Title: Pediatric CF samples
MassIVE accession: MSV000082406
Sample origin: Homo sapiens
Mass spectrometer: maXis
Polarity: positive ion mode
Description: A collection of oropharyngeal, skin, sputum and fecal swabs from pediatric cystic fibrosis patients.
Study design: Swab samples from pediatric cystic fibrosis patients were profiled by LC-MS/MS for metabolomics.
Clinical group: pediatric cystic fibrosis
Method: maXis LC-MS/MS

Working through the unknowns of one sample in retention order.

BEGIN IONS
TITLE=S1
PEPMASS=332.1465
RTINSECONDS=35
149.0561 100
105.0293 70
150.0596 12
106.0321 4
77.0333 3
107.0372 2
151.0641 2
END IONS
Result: Ion formula probably C18H22NO5+. Another ion of the same compound would help confirm this. Some main peaks are unassigned, so the spectrum may be mixed.

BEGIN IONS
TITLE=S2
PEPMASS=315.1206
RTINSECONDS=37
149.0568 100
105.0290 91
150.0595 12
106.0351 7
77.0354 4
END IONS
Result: Ion formula C18H19O5+; adduct and structure open. This scan alone may not settle the call. Some main peaks are unassigned, so the spectrum may be mixed.

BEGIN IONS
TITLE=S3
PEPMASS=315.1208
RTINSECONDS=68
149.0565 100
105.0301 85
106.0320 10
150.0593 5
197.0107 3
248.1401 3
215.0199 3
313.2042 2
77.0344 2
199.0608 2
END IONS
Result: Ion formula C18H19O5+; adduct and structure open. This scan alone may not settle the call. Some main peaks are unassigned, so the spectrum may be mixed.

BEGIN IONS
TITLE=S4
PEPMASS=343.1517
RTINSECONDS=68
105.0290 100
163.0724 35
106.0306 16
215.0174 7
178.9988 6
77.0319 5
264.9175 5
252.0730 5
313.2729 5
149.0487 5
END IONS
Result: Ion formula C20H23O5+; adduct and structure open. Some main peaks are unassigned, so the spectrum may be mixed.

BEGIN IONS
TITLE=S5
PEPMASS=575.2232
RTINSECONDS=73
337.1045 100
365.1341 94 C20H22NaO5+
261.1076 18 C13H18NaO4+
338.1061 11
366.1360 10
339.0992 7 C21H16NaO3+
390.2226 4
199.0970 4
337.0231 4
303.0652 4 C19H11O4+
END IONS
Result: Ion C31H36NaO9+, likely [M+Na]+ of C31H36O9; structure open. This scan alone may not settle the call. (p = 0.74)

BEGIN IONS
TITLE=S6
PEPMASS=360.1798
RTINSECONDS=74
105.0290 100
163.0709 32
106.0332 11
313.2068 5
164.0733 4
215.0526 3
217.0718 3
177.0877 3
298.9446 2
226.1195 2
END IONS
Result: Ion formula C20H26NO5+; adduct and structure open. This scan alone may not settle the call. Some main peaks are unassigned, so the spectrum may be mixed.

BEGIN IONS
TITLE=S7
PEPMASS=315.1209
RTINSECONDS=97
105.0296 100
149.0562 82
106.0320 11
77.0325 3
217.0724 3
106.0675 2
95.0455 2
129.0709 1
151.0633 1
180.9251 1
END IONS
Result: Ion formula probably C18H19O5+. This scan alone may not settle the call. Some main peaks are unassigned, so the spectrum may be mixed.

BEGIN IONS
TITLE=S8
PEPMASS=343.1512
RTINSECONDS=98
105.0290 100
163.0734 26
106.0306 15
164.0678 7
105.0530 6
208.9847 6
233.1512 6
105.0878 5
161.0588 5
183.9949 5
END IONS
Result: Ion formula C20H23O5+; adduct and structure open. Some main peaks are unassigned, so the spectrum may be mixed.
